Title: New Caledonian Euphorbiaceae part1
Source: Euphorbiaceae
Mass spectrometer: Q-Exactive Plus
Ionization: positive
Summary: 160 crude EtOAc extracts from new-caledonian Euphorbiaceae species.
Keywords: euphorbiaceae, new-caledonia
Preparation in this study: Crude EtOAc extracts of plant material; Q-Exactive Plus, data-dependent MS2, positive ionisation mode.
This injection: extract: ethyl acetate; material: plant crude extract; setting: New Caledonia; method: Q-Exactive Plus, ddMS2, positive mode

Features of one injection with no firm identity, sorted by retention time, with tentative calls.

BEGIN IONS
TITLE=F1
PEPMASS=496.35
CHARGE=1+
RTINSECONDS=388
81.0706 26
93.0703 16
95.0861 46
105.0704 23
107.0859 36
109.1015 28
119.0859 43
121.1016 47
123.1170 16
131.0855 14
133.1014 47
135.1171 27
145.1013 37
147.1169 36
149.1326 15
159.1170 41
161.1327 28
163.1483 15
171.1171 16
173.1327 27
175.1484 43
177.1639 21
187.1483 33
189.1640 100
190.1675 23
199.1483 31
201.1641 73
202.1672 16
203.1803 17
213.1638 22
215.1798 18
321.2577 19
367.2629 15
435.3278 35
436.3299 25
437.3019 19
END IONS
Small ions: 171.1171 C13H15+, 163.1483 C12H19+, 161.1327 C12H17+, 149.1326 C11H17+, 119.0859 C9H11+, 109.1015 C8H13+, 107.0859 C8H11+, 105.0704 C8H9+, 95.0861 C7H11+, 93.0703 C7H9+, 81.0706 C6H9+. No formula scored well. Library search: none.

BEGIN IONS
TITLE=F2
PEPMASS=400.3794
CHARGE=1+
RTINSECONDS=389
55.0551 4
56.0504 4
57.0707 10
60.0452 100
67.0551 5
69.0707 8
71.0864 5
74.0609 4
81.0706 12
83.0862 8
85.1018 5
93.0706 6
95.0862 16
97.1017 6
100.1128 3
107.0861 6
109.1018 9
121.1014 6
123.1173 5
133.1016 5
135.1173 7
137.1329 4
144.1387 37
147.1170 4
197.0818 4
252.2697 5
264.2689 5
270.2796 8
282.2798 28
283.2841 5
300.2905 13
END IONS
Small ions: 109.1018 C8H13+, 107.0861 C8H11+, 97.1017 C7H13+, 95.0862 C7H11+, 93.0706 C7H9+, 83.0862 C6H11+, 81.0706 C6H9+, 71.0864 C5H11+, 69.0707 C5H9+, 67.0551 C5H7+, 60.0452 C2H6NO+, 57.0707 C4H9+. No formula scored well. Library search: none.

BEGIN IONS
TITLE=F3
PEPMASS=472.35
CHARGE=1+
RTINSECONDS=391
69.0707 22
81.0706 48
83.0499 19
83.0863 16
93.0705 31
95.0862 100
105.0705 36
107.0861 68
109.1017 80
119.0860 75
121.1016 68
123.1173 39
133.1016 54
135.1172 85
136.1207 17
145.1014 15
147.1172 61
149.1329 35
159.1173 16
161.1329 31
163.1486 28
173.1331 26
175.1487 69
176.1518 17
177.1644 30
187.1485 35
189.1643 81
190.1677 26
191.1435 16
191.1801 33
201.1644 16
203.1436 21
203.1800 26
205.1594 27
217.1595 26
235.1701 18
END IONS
Ion formula C30H47O4+; adduct and structure open. The selected precursor is its M+1 isotope peak. Estimated probability 0.95.

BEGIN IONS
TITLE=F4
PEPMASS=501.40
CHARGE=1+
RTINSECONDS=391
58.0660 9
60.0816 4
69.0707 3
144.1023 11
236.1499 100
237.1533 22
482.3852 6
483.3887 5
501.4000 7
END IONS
Small ions: 58.0660 C3H8N+. No formula scored well. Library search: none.

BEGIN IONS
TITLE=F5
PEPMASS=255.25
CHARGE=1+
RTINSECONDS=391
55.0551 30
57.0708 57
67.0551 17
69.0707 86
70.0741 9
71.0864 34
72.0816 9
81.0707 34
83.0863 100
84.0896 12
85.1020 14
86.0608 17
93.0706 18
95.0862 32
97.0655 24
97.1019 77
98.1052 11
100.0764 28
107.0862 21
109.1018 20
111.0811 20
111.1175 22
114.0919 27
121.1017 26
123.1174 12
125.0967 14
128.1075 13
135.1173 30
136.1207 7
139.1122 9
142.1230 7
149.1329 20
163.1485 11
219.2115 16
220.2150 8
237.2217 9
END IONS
Small ions: 55.0551 C4H7+. No formula scored well. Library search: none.

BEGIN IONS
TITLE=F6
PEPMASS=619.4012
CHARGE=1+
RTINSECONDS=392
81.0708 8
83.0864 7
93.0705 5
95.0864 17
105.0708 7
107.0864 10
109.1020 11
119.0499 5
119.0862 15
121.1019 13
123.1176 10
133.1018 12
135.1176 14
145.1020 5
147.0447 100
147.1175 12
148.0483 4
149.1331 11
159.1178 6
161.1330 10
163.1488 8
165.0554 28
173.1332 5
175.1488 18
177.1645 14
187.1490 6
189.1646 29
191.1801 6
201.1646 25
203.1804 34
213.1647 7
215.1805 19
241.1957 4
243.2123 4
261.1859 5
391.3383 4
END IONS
Small ions: 173.1332 C13H17+, 163.1488 C12H19+, 161.1330 C12H17+, 149.1331 C11H17+, 119.0862 C9H11+, 109.1020 C8H13+, 107.0864 C8H11+, 105.0708 C8H9+, 95.0864 C7H11+, 83.0864 C6H11+, 81.0708 C6H9+. No formula scored well. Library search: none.

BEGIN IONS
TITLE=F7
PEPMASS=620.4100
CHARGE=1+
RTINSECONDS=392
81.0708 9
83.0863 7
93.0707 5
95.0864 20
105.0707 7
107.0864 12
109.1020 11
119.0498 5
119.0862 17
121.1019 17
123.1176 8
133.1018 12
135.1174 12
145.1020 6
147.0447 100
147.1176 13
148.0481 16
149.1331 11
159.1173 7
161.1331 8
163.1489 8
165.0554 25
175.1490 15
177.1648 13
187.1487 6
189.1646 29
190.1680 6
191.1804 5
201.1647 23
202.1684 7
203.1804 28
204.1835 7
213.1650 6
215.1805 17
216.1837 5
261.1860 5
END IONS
Small ions: 163.1489 C12H19+, 161.1331 C12H17+, 149.1331 C11H17+, 119.0862 C9H11+, 109.1020 C8H13+, 107.0864 C8H11+, 105.0707 C8H9+, 95.0864 C7H11+, 83.0863 C6H11+, 81.0708 C6H9+. No formula scored well. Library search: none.

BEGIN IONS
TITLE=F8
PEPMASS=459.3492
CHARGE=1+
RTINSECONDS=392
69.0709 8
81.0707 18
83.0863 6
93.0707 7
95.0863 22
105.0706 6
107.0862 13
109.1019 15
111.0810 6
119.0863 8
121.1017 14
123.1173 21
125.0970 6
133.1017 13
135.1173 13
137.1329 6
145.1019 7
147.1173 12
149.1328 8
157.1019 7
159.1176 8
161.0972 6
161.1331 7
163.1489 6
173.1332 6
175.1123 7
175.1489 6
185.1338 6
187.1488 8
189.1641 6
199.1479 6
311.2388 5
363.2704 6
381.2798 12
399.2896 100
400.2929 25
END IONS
Small ions: 173.1332 C13H17+, 163.1489 C12H19+, 161.1331 C12H17+, 157.1019 C12H13+, 149.1328 C11H17+, 137.1329 C10H17+, 119.0863 C9H11+, 109.1019 C8H13+, 107.0862 C8H11+, 105.0706 C8H9+, 95.0863 C7H11+, 93.0707 C7H9+, 83.0863 C6H11+, 81.0707 C6H9+, 69.0709 C5H9+. No formula scored well. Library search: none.

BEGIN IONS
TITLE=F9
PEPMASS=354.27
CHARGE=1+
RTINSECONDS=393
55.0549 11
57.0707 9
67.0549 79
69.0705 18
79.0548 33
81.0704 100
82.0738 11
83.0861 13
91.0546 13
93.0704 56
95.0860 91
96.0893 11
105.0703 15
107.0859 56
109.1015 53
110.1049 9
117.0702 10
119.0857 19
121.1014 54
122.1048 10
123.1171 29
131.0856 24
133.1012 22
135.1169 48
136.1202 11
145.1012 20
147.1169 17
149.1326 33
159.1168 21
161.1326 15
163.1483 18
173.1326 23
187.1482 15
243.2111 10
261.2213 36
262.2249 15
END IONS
Small ions: 163.1483 C12H19+, 149.1326 C11H17+, 131.0856 C10H11+, 119.0857 C9H11+, 117.0702 C9H9+, 109.1015 C8H13+, 107.0859 C8H11+, 105.0703 C8H9+, 95.0860 C7H11+, 93.0704 C7H9+, 91.0546 C7H7+, 83.0861 C6H11+, 81.0704 C6H9+, 79.0548 C6H7+, 69.0705 C5H9+, 67.0549 C5H7+, 57.0707 C4H9+, 55.0549 C4H7+. No formula scored well. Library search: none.

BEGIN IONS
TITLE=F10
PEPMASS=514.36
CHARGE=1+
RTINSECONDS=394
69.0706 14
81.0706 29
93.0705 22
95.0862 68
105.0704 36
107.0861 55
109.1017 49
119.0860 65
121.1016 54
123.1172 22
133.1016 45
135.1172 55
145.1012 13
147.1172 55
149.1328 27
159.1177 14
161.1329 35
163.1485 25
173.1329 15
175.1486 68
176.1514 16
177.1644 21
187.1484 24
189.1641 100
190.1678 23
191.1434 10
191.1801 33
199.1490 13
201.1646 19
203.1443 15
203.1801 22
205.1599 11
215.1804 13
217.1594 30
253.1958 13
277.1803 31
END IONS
Ion formula C32H49O5+; adduct and structure open. The selected precursor is its M+1 isotope peak. Estimated probability 0.90.

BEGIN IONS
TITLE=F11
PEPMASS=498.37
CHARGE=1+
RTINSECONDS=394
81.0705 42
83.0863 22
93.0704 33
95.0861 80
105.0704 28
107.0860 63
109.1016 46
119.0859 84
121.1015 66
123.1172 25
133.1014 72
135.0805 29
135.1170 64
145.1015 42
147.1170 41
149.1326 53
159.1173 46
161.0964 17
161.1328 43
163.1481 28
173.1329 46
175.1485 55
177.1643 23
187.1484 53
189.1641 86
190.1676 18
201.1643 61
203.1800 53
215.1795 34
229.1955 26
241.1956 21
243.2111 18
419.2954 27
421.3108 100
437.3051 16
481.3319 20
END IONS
Best ion formula, uncertain: C32H49O4+. The selected precursor is its M+1 isotope peak. Estimated probability 0.54.

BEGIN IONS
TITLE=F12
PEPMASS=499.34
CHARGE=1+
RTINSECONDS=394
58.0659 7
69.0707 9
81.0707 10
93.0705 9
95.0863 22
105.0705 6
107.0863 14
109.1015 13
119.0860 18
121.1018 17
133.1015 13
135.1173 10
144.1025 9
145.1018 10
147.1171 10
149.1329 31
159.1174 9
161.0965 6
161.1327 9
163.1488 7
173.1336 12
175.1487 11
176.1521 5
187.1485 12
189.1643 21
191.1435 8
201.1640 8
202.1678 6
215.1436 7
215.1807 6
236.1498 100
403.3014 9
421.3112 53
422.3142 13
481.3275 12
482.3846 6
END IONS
Small ions: 173.1336 C13H17+, 163.1488 C12H19+, 161.1327 C12H17+, 149.1329 C11H17+, 119.0860 C9H11+, 109.1015 C8H13+, 107.0863 C8H11+, 105.0705 C8H9+, 95.0863 C7H11+, 93.0705 C7H9+, 81.0707 C6H9+, 69.0707 C5H9+, 58.0659 C3H8N+. No formula scored well. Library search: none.

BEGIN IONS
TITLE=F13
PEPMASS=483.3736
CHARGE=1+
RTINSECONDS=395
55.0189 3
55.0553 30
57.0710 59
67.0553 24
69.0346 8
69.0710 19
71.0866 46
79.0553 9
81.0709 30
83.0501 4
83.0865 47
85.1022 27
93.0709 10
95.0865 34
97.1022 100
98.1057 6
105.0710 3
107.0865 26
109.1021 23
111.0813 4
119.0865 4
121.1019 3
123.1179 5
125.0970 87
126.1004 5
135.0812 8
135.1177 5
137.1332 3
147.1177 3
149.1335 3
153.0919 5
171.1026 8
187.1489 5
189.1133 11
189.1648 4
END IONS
Small ions: 109.1021 C8H13+, 107.0865 C8H11+, 97.1022 C7H13+, 95.0865 C7H11+, 93.0709 C7H9+, 85.1022 C6H13+, 83.0865 C6H11+, 81.0709 C6H9+, 79.0553 C6H7+, 71.0866 C5H11+, 69.0710 C5H9+, 69.0346 C4H5O+, 67.0553 C5H7+, 57.0710 C4H9+, 55.0553 C4H7+. No formula scored well. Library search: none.

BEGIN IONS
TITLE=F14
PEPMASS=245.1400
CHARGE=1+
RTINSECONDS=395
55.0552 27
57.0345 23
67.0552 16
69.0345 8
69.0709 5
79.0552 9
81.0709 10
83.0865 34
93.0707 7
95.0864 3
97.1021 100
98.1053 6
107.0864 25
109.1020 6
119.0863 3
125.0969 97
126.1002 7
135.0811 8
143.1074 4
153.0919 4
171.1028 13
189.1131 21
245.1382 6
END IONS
Small ions: 109.1020 C8H13+, 107.0864 C8H11+, 97.1021 C7H13+, 93.0707 C7H9+, 83.0865 C6H11+, 81.0709 C6H9+, 79.0552 C6H7+, 69.0345 C4H5O+, 67.0552 C5H7+, 57.0345 C3H5O+, 55.0552 C4H7+. No formula scored well. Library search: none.

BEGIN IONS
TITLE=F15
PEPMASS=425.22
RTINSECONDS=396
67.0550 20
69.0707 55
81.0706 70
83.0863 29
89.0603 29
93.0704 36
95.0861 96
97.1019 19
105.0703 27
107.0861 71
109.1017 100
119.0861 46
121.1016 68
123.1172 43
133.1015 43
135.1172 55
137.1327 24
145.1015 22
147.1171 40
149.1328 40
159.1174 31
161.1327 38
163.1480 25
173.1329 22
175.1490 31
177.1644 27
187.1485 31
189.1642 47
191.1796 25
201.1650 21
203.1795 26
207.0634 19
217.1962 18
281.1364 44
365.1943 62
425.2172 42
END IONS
Small ions: 173.1329 C13H17+, 161.1327 C12H17+, 149.1328 C11H17+, 137.1327 C10H17+, 119.0861 C9H11+, 109.1017 C8H13+, 107.0861 C8H11+, 105.0703 C8H9+, 97.1019 C7H13+, 95.0861 C7H11+, 93.0704 C7H9+, 89.0603 C4H9O2+, 83.0863 C6H11+, 81.0706 C6H9+, 69.0707 C5H9+, 67.0550 C5H7+. No formula scored well. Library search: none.

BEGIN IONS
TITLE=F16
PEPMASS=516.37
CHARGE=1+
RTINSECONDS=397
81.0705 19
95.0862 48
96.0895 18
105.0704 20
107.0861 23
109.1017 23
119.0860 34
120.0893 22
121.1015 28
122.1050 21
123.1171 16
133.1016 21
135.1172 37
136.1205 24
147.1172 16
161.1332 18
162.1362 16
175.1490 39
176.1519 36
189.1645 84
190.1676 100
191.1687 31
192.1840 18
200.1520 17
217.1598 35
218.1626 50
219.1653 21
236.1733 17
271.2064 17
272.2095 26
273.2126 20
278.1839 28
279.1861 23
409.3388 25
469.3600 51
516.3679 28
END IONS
Small ions: 161.1332 C12H17+, 119.0860 C9H11+, 109.1017 C8H13+, 107.0861 C8H11+, 105.0704 C8H9+, 95.0862 C7H11+, 81.0705 C6H9+. No formula scored well. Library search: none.
